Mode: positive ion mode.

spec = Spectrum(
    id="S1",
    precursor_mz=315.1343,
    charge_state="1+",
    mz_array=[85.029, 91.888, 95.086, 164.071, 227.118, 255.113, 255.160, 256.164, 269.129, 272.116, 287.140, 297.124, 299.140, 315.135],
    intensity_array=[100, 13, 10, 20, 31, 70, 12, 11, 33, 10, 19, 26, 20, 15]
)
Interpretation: C17H19N2O4+; most likely C17H18N2O4 as [M+H]+. No structure assigned. A better scan would help confirm this. Confidence 0.76. RT = 223 s.
Assigned peaks: 85.029 C4H5O2+ | 95.086 C7H11+ | 164.071 C9H10NO2+ | 227.118 C14H15N2O+ (loss of C3H4O3) | 255.113 C15H15N2O2+ (loss of C2H4O2) | 269.129 C16H17N2O2+ (loss of CH2O2) | 272.116 C15H16N2O3+• | 287.140 C16H19N2O3+ (loss of CO) | 297.124 C17H17N2O3+ (loss of H2O) | 315.135 C17H19N2O4+ (precursor)

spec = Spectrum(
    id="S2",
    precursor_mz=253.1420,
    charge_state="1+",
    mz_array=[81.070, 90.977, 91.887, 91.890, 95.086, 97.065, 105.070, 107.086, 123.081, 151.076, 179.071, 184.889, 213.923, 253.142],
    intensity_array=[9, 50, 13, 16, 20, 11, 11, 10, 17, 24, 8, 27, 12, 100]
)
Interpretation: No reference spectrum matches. No confident formula. Small ions: 151.076 C9H11O2+, 123.081 C8H11O+, 107.086 C8H11+, 105.070 C8H9+, 97.065 C6H9O+, 95.086 C7H11+, 81.070 C6H9+. RT = 234 s

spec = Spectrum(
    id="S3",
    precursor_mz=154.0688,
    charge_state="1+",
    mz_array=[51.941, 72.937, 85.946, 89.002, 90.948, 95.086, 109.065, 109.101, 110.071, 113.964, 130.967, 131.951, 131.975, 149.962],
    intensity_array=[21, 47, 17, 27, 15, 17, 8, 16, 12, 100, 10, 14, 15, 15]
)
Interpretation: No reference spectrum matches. No confident formula. Small ions: 95.086 C7H11+. RT = 227 s

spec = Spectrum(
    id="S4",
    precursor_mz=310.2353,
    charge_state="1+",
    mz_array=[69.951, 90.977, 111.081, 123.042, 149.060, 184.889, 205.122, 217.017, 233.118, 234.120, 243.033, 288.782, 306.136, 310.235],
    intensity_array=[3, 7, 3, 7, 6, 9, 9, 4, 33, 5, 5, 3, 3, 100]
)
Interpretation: Ion formula C16H33NNaO3+; adduct and structure open. This ion alone may not settle the call. RT = 285 s

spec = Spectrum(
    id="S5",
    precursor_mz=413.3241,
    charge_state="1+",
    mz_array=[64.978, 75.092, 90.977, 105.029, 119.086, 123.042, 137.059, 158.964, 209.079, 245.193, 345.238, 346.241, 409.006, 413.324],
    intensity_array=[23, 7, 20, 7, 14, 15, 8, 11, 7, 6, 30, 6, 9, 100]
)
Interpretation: Ion formula C22H46NaO5+; adduct and structure open. This ion alone may not settle the call. RT = 394 s

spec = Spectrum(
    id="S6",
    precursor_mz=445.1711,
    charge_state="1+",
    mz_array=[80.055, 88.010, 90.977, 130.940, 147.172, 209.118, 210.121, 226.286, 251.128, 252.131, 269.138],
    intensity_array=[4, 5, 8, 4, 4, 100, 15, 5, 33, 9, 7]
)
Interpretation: Tentative composition C20H29O11+. This ion alone may not settle the call. Confidence 0.62. RT = 244 s.
Assigned peaks: 209.118 C12H17O3+ | 251.128 C14H19O4+

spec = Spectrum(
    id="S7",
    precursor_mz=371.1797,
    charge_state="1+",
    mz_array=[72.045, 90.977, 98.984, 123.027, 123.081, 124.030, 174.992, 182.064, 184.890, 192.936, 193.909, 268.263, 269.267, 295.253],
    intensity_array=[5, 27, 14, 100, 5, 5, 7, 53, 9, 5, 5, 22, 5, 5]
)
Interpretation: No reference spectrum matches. Tentative formulas, best first: C21H27N2O2S+ (score 0.10, explains 41%). Small ions: 123.081 C8H11O+, 72.045 C3H6NO+. RT = 282 s

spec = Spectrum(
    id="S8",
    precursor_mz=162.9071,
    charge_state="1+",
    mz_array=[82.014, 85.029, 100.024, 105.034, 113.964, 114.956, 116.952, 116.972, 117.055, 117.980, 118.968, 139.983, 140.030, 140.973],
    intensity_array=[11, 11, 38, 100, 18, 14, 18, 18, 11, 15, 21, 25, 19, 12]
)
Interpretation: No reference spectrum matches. No confident formula. RT = 289 s

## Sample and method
Organism: Homo sapiens
MS platform: Q Exactive
Study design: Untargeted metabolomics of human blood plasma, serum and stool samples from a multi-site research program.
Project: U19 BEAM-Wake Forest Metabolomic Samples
